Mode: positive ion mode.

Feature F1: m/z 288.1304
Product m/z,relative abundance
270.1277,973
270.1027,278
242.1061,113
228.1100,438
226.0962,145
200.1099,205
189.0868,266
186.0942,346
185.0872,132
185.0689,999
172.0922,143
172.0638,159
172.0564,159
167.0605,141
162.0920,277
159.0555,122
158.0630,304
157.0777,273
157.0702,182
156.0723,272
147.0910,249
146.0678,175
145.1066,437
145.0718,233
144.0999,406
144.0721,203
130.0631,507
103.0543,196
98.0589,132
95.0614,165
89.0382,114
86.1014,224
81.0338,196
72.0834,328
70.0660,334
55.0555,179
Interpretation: Losses from the precursor: C2H4O2 to 228.1100. Low-mass fragments fit 103.0543 C8H7+, 95.0614 C5H7N2+, 89.0382 C7H5+, 70.0660 C4H8N+, 55.0555 C4H7+. Retention time: 3.6 min.

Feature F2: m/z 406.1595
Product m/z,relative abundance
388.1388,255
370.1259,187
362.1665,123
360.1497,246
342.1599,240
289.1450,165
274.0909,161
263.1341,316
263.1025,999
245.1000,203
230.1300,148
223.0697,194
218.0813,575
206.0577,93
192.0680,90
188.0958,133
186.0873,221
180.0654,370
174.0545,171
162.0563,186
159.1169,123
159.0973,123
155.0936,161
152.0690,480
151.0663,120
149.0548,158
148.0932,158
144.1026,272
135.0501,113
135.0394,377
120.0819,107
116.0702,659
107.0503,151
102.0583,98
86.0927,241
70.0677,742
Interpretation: Losses from the precursor: C6H8O6 to 230.1300. Low-mass fragments fit 159.1169 C12H15+, 120.0819 C8H10N+, 116.0702 C5H10NO2+, 107.0503 C7H7O+. Retention time: 3.6 min.

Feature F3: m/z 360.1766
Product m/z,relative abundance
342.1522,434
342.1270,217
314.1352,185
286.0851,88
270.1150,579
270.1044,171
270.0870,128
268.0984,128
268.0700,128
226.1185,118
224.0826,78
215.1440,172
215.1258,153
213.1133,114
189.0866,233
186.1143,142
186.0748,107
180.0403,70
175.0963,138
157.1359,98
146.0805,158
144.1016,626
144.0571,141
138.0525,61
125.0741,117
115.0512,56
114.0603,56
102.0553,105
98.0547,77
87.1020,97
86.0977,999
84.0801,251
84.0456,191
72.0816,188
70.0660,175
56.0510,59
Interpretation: Losses from the precursor: C2H6O to 314.1352. Low-mass fragments fit 146.0805 C6H12NO3+, 102.0553 C4H8NO2+, 86.0977 C5H12N+, 84.0801 C5H10N+, 84.0456 C4H6NO+, 72.0816 C4H10N+, 70.0660 C4H8N+. Retention time: 3.6 min.

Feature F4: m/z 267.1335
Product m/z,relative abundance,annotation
267.1353,704,C13H19N2O4+ (precursor)
250.1216,14,
221.1282,35,
208.1089,24,
187.0917,23,
182.1074,18,
167.0690,26,
153.0672,17,
151.0696,17,
149.1084,33,
130.0856,18,
126.0903,15,
120.0819,135,C8H10N+
103.0552,62,C8H7+
102.0513,28,
97.0652,23,
96.0453,999,C5H6NO+
93.0665,13,
92.0475,19,
78.0381,40,
76.0412,36,
74.0254,23,
69.0727,145,
68.0520,16,
56.0176,12,
Interpretation: C13H19N2O4+; most likely C13H18N2O4 as [M+H]+. No structure assigned. Confidence 0.77. Retention time: 3.5 min.

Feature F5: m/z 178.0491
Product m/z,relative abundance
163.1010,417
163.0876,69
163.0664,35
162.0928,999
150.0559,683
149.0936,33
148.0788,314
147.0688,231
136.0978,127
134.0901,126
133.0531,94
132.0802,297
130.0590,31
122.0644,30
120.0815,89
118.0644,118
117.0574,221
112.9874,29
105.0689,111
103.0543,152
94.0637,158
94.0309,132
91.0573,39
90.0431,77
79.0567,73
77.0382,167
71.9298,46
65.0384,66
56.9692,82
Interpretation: Tentative composition C9H8NO3+. Much of the strong signal is not assigned to this ion. Retention time: 3.6 min.

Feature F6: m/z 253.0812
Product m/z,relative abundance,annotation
235.1269,229,
207.1158,558,
207.0779,57,C10H11N2O3+ (CH2O2 lost)
207.0465,86,
191.0406,110,
189.0736,55,
178.0847,80,
171.0895,52,
167.1246,26,
165.0992,128,
163.0506,798,C8H7N2O2+ (C3H6O3 lost)
154.0887,111,
150.1120,73,
136.0731,116,
135.0558,999,C7H7N2O+
133.0788,46,
130.0542,68,
125.0157,44,
122.0574,88,
110.0567,83,
107.0610,636,C6H7N2+
106.0534,41,
96.0445,88,C5H6NO+
91.0564,76,
80.0524,311,
70.0699,166,
68.0475,49,
56.9671,30,
53.0409,225,
Interpretation: C11H13N2O5+; most likely C11H12N2O5 as [M+H]+. No structure assigned. Confidence 0.81. Retention time: 3.5 min.
Structure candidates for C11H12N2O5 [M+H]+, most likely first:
- 4-(Acetylamino)-3-[(hydroxyacetyl)amino]benzoic acid, CC(=O)Nc1ccc(C(=O)O)cc1NC(=O)CO: 0.29
- none of these: 0.71

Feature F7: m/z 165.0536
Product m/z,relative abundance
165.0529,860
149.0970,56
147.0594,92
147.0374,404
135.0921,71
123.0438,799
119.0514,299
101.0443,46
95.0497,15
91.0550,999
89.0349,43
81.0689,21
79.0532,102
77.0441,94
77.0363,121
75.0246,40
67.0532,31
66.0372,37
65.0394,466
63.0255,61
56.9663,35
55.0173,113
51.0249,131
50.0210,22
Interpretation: Losses from the precursor: C2H2O to 123.0438, C3H2O3 to 79.0532. Tentative formulas, best first: C9H9O3+, score 0.91. Assuming C9H9O3+: main product ions: 123.0438 C7H7O2+, 91.0550 C7H7+, 79.0532 C6H7+, 65.0394 C5H5+, 55.0173 C3H3O+. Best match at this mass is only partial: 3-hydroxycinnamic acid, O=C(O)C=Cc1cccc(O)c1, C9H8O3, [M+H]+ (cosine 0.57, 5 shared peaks). Retention time: 3.6 min.

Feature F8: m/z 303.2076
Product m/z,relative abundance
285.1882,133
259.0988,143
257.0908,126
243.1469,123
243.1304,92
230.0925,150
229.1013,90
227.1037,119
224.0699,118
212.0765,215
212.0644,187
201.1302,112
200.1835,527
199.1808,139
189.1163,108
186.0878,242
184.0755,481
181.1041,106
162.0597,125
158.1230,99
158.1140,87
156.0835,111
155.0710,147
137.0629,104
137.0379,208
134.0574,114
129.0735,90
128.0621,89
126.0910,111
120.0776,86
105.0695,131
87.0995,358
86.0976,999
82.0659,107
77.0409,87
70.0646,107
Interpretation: Low-mass fragments fit 105.0695 C8H9+, 86.0976 C5H12N+, 82.0659 C5H8N+, 70.0646 C4H8N+. Retention time: 3.6 min.

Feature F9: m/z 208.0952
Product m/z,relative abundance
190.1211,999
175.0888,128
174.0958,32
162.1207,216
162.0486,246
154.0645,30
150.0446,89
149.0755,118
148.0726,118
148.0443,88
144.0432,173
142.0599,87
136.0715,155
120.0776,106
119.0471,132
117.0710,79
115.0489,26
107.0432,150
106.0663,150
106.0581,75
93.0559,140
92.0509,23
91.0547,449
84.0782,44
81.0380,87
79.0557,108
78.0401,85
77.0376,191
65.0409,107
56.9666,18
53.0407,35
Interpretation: Tentative composition C11H14NO3+. The call may need more than this one scan. Much of the strong signal is not assigned to this ion. Retention time: 3.6 min.

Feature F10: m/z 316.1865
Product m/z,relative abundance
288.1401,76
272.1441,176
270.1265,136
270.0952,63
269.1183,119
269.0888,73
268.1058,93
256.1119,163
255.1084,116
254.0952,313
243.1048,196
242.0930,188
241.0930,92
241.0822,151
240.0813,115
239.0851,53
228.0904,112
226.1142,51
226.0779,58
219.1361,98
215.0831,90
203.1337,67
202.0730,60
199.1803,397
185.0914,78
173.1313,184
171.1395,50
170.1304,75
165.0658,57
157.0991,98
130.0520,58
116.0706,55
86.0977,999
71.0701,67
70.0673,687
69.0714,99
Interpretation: Low-mass fragments fit 116.0706 C5H10NO2+, 86.0977 C5H12N+. Retention time: 3.6 min.

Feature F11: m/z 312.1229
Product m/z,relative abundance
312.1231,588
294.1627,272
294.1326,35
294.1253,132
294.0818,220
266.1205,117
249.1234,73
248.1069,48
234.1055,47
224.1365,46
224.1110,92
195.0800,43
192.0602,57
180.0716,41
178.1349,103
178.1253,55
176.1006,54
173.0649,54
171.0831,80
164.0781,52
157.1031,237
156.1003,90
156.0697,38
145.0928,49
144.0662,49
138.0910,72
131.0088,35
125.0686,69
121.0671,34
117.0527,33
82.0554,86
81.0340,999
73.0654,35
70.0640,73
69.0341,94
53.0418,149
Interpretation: Tentative composition C18H18NO4+. Retention time: 3.6 min.

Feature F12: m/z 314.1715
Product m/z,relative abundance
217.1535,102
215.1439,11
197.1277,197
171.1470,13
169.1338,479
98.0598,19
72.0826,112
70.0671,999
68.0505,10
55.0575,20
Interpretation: Tentative composition C14H24N3O5+. Much of the strong signal is not assigned to this ion. Retention time: 3.5 min.

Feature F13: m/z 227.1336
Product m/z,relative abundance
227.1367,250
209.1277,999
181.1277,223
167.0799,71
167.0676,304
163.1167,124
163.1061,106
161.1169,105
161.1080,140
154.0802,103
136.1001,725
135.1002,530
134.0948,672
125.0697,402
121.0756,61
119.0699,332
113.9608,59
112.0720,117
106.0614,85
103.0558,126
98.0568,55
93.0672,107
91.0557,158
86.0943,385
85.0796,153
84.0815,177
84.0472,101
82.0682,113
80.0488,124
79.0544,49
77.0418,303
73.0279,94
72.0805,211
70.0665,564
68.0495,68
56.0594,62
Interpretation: Losses from the precursor: CH2O2 to 181.1277. Low-mass fragments fit 84.0815 C5H10N+, 72.0805 C4H10N+, 68.0495 C4H6N+. Retention time: 3.6 min.

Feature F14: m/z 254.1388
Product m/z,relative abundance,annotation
236.1895,23,
236.1234,15,
236.0922,50,
218.1073,22,
208.0968,127,C11H14NO3+ (C2H6O lost)
195.0918,28,
182.0849,27,
165.0541,139,C9H9O3+ (C4H11NO lost)
163.0619,13,
162.0944,61,
153.0597,31,
152.0696,25,
150.0939,25,
148.0735,18,
147.0334,12,
144.0746,12,
138.0844,24,
136.0747,999,C8H10NO+
135.0434,26,
123.0423,339,
119.0490,262,C8H7O+
118.0723,22,
118.0595,38,
109.0677,16,
107.0471,47,
101.0598,23,
95.0506,112,
93.0590,19,
91.0551,536,C7H7+
87.0401,36,
81.0354,54,
77.0388,79,C6H5+
70.0686,21,
65.0393,61,C5H5+
55.0569,15,
53.0427,15,
Interpretation: C13H20NO4+; most likely C13H19NO4 as [M+H]+. No structure assigned. Confidence 0.78. Retention time: 3.6 min.

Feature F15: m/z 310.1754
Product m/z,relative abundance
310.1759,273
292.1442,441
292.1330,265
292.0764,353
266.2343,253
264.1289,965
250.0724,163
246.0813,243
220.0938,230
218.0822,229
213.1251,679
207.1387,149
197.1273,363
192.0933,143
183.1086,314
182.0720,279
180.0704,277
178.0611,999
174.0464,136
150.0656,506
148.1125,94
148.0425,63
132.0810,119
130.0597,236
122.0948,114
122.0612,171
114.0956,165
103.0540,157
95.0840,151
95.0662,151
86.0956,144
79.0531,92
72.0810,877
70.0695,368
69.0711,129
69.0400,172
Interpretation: Low-mass fragments fit 148.1125 C10H14N+, 132.0810 C9H10N+, 122.0612 C7H8NO+, 103.0540 C8H7+, 86.0956 C5H12N+, 72.0810 C4H10N+, 69.0711 C5H9+. Retention time: 3.7 min.

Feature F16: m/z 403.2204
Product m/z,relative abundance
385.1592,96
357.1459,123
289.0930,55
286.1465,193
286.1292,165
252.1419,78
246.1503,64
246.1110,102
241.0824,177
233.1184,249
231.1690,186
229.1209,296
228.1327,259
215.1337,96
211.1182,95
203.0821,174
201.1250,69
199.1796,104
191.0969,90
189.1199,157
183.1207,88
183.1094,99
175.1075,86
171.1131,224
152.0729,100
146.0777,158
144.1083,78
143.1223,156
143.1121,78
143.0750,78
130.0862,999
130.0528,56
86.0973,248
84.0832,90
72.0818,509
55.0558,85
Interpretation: Low-mass fragments fit 86.0973 C5H12N+, 72.0818 C4H10N+. Retention time: 3.5 min.

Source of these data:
Source given for the study: vinegar
MS platform: Agilent 5977B,  TripleTOF5600
Material: commercial vinegar
Dataset: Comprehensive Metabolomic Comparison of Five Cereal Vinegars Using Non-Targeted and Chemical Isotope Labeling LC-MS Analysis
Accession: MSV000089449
